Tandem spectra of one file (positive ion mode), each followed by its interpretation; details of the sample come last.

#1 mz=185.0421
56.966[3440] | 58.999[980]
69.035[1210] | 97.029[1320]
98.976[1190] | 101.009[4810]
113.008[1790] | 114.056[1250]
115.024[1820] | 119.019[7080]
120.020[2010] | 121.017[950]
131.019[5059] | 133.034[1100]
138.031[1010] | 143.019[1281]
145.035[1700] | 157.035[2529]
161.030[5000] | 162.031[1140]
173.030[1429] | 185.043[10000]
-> No confident match or formula. CE 27.5.

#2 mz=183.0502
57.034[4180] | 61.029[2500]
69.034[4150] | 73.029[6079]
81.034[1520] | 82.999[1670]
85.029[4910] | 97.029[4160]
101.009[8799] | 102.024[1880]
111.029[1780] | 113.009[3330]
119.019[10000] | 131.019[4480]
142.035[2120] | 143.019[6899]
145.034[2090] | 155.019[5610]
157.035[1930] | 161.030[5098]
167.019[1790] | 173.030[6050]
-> Losses from the precursor: C2H4 to 155.019. CE 27.5.

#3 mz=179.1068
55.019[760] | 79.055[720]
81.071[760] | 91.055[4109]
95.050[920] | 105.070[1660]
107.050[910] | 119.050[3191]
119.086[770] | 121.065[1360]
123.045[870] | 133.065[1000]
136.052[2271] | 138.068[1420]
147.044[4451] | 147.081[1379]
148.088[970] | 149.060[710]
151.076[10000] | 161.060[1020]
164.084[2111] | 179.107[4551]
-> Losses from the precursor: C2H4 to 151.076, CH4O to 147.081. Fragments: 151.076 C9H11O2+, 91.055 C7H7+. C11H15O2+; most likely C11H14O2 as [M+H]+. No structure assigned. (p = 0.73). CE 27.5.
Chance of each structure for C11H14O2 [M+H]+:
46% Methyl isoeugenol, CC=Cc1ccc(OC)c(OC)c1
54% none of these

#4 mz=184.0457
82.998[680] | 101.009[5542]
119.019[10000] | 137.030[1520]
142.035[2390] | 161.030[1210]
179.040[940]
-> Likely magnesium adduct ion: MgC6H10NO4+. (p = 0.63). CE 27.5.

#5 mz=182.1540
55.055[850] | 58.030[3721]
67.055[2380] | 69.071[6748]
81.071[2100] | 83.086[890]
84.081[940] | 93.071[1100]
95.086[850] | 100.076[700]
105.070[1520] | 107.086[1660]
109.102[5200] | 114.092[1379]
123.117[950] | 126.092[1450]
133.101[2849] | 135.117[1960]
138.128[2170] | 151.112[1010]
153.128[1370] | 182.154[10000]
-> Losses from the precursor: CH5N to 151.112, C4H8 to 126.092, C5H8 to 114.092. C11H20NO+; most likely C11H19NO as [M+H]+. No structure assigned. (p = 0.84). CE 27.5.

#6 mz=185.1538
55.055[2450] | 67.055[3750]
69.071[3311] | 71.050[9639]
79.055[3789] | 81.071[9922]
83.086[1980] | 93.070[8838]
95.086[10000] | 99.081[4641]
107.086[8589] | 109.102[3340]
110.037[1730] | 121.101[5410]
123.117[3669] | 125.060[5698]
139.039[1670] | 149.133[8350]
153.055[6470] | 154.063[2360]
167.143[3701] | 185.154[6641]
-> Losses from the precursor: H2O to 167.143, 2 H2O to 149.133. By mass alone: 167.143 C11H19O+, 123.117 C9H15+, 109.102 C8H13+, 99.081 C6H11O+, 95.086 C7H11+, 83.086 C6H11+, 81.071 C6H9+. CE 27.5.

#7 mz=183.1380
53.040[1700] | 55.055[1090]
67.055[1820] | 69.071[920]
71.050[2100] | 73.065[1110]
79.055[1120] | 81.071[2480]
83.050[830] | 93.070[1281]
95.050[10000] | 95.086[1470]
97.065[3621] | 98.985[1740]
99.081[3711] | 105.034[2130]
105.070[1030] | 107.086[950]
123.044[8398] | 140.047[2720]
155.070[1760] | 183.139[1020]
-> Fragments: 99.081 C6H11O+, 97.065 C6H9O+, 95.050 C6H7O+. C11H19O2+; most likely C11H18O2 as [M+H]+. No structure assigned. (p = 0.71). CE 27.5.

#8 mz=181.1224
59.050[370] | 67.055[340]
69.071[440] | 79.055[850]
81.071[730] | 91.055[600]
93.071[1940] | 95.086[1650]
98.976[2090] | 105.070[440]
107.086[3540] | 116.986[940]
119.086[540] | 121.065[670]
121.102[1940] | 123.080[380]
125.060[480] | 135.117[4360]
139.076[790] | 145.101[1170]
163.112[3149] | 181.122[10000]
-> Losses from the precursor: H2O to 163.112, 2 H2O to 145.101, CH2O2 to 135.117, C2H4O2 to 121.102. Assigned ions: 135.117 C10H15+, 107.086 C8H11+. [M+H]+ of C11H16O2, probably Dihydroactinidiolide, CC1(C)CCCC2(C)OC(=O)C=C12. Class: Benzofurans. (p = 0.81). CE 27.5.
Chance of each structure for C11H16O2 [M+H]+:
81% Dihydroactinidiolide, CC1(C)CCCC2(C)OC(=O)C=C12
19% none of these

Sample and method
Study organism: Arundina graminifolia
Mass spectrometer: Q Exactive
Dataset: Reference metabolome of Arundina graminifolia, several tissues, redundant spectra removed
